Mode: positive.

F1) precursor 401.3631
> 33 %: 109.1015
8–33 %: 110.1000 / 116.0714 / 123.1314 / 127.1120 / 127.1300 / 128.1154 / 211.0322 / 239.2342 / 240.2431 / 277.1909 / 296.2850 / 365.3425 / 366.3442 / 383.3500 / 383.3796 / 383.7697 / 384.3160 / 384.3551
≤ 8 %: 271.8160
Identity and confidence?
Losses from the precursor: H2O to 383.3500, 2 H2O to 365.3425. Main product ions: 383.3500 C24H47O3+, 365.3425 C24H45O2+, 239.2342 C16H31O+, 127.1120 C8H15O+, 109.1015 C8H13+. Tentative composition C24H49O4+. Retention 471 s.

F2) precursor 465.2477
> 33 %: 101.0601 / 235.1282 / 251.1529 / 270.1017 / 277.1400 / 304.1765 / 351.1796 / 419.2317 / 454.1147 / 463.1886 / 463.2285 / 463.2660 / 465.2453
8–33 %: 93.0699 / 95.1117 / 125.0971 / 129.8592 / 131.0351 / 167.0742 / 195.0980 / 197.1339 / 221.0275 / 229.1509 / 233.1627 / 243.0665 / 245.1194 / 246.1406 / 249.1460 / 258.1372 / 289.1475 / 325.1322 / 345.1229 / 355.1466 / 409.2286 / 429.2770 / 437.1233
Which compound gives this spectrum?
No annotation. Retention 231 s.

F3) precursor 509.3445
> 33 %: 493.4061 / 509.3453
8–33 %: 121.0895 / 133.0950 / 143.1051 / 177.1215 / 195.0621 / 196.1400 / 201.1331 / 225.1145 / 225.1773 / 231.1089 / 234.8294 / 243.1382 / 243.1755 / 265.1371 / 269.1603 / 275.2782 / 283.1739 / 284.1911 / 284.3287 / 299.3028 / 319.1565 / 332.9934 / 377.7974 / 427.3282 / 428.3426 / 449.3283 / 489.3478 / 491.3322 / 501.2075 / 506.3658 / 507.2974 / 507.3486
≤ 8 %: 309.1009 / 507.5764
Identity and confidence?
Losses from the precursor: H2O to 491.3322, C2H4O2 to 449.3283. Retention 459 s.

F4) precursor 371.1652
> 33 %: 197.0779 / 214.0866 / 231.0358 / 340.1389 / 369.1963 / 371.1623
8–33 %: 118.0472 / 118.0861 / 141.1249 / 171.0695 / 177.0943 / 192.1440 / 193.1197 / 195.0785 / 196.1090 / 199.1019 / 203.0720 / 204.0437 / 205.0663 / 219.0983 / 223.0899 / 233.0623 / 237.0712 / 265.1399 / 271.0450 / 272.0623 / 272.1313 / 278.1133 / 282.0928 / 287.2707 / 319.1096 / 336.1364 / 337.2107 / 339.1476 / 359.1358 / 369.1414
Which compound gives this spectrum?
Tentative composition C16H28NaO8+. Another ion of the same compound would help confirm this. Retention 160 s.

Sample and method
Acquired on: maXis
Study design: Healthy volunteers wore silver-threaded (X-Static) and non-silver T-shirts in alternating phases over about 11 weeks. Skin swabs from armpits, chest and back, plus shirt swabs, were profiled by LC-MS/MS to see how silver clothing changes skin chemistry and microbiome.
This injection: method: reverse phase C18, positive ESI, Maxis Impact II; run type: blank
Study: Lululemon clothes study
Repository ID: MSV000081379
